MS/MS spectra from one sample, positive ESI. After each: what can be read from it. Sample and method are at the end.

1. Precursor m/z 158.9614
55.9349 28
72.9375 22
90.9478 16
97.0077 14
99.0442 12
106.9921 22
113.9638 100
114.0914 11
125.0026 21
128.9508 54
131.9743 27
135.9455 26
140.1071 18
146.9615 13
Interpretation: Likely inorganic or metal-containing ion. (p = 0.80). RT 0.9 min.

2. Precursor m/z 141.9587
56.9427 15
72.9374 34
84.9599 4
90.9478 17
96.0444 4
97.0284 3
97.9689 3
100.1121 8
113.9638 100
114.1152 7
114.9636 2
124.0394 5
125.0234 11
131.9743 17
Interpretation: Likely inorganic or metal-containing ion. (p = 0.80). RT 0.9 min.

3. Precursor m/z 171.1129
58.0657 100 C3H8N+
84.9599 10
89.0710 12 C3H9N2O+ (C5H6O lost)
98.9843 11
100.1121 76 C6H14N+ (C2HNO2 lost)
109.1012 7
111.0441 7 C6H7O2+ (C2H8N2 lost)
125.0962 7
126.0550 24 C6H8NO2+ (C2H7N lost)
127.0389 13
130.9664 11
142.1467 12
144.1021 57 C7H14NO2+ (HCN lost)
148.9771 14
Interpretation: Likely formula C8H14N2O2 ([M+H]+, ion C8H15N2O2+). (p = 0.80). RT 0.9 min.

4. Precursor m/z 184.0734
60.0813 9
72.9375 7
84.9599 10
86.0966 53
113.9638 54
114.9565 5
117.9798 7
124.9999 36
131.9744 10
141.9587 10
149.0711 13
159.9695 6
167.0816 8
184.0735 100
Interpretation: Composition C5H15NO4P+; not identified further. RT 0.9 min.

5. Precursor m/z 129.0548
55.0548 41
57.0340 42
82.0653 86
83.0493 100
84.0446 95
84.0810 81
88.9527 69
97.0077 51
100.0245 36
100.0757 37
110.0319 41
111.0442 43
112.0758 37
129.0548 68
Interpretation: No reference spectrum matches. No confident formula. Losses from the precursor: H2O to 111.0442, CH2O2 to 83.0493, C2H2O3 to 55.0548. Low-mass fragments fit 111.0442 C6H7O2+, 84.0446 C4H6NO+, 83.0493 C5H7O+. RT 0.9 min.

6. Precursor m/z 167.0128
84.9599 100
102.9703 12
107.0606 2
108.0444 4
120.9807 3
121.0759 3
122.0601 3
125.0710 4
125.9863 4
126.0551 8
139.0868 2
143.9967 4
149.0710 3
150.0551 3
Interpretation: Probably not a sample metabolite as such: calcium adduct ion, CaC5H7N2O2+. (p = 0.65). RT 1.0 min.

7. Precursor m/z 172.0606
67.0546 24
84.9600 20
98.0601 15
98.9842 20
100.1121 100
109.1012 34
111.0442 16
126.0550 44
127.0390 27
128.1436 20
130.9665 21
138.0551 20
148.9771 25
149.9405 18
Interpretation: Composition C7H10NO4+; not identified further. A better scan would help confirm this. Some main peaks are unassigned, so the spectrum may be mixed. RT 1.0 min.

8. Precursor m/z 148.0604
84.0446 100 C4H6NO+ (CH2O2 + H2O lost)
85.0286 3
85.0479 4
87.0442 6 C4H7O2+ (CH3NO2 lost)
88.9528 6
102.0551 33 C4H8NO2+ (CH2O2 lost)
108.0445 15
121.0395 3
121.0762 5
126.0550 17
130.0500 32 C5H8NO3+ (H2O lost)
130.9665 3
132.0445 5
148.0603 7 precursor
Interpretation: Likely glutamic acid, NC(CCC(=O)O)C(=O)O (C5H9NO4, [M+H]+). Likely class: Carboxylic acids and derivatives. (p = 0.89). RT 1.0 min.
Structure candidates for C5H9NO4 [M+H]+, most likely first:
- glutamic acid, NC(CCC(=O)O)C(=O)O, p=0.89
- none of these, p=0.11

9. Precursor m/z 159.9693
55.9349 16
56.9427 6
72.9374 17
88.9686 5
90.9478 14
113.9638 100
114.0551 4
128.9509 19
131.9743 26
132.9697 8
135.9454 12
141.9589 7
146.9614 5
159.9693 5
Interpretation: Likely inorganic or metal-containing ion. (p = 0.80). RT 1.0 min.

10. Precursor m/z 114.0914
68.0499 6 C4H6N+ (C2H6O lost)
69.0338 7 C4H5O+ (C2H7N lost)
69.0702 8 C5H9+ (CH3NO lost)
70.0655 4 C4H8N+ (C2H4O lost)
71.0295 4
72.0811 19 C4H10N+ (C2H2O lost)
72.9375 26
79.0545 5 C6H7+ (H2O + NH3 lost)
86.0602 4 C4H8NO+ (C2H4 lost)
87.0442 4
90.9478 7
96.0809 10 C6H10N+ (H2O lost)
97.0649 4 C6H9O+ (NH3 lost)
114.0915 100 precursor
Interpretation: Likely formula C6H11NO ([M+H]+, ion C6H12NO+). (p = 0.80). RT 1.1 min.
Structure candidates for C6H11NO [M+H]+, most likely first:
- Caprolactam, OC1=NCCCCC1, p=0.13
- 3-iminohexan-2-one, CCCC(=N)C(C)=O, p=0.05
- none of these, p=0.82

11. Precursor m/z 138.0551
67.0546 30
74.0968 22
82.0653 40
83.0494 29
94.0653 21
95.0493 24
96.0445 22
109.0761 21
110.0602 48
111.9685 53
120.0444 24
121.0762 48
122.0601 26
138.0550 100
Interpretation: Composition C7H8NO2+; not identified further. RT 1.1 min.

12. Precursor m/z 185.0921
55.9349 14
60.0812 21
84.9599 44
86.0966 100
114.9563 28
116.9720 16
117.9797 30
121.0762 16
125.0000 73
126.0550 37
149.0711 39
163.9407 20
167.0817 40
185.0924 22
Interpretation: Tentative composition C8H13N2O3+. RT 1.1 min.

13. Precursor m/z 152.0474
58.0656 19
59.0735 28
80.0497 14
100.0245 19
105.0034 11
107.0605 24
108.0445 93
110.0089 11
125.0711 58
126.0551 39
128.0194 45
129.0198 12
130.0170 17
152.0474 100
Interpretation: Tentative composition C6H11KNO+. This ion alone may not settle the call. Some main peaks are unassigned, so the spectrum may be mixed. RT 1.1 min.

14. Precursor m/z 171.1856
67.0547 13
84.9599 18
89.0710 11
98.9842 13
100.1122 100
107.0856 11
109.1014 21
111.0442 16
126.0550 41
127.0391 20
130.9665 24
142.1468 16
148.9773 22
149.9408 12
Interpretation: Likely formula C10H22N2 ([M+H]+, ion C10H23N2+). Some main peaks are unassigned, so the spectrum may be mixed. RT 1.1 min.

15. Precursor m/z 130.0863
67.0546 27 C5H7+ (CH5NO2 lost)
74.0968 29 C4H12N+ (C2O2 lost)
83.0494 30 C5H7O+ (CH5NO lost)
84.0446 59 C4H6NO+ (C2H6O lost)
84.0810 50 C5H10N+ (CH2O2 lost)
85.0649 23 C5H9O+ (CH3NO lost)
87.0042 22
88.9527 57
89.9400 20
97.0078 32
107.9505 38
112.0757 31 C6H10NO+ (H2O lost)
113.9638 22
130.0864 100 precursor
Interpretation: Likely formula C6H11NO2 ([M+H]+, ion C6H12NO2+). (p = 0.82). RT 1.2 min.

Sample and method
Sample origin: Homo sapiens
Acquired on: Q Exactive
Study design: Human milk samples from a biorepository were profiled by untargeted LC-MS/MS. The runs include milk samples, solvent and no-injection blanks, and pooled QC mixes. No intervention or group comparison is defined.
Material: human milk
Tags: Human milk, Breastmilk
MassIVE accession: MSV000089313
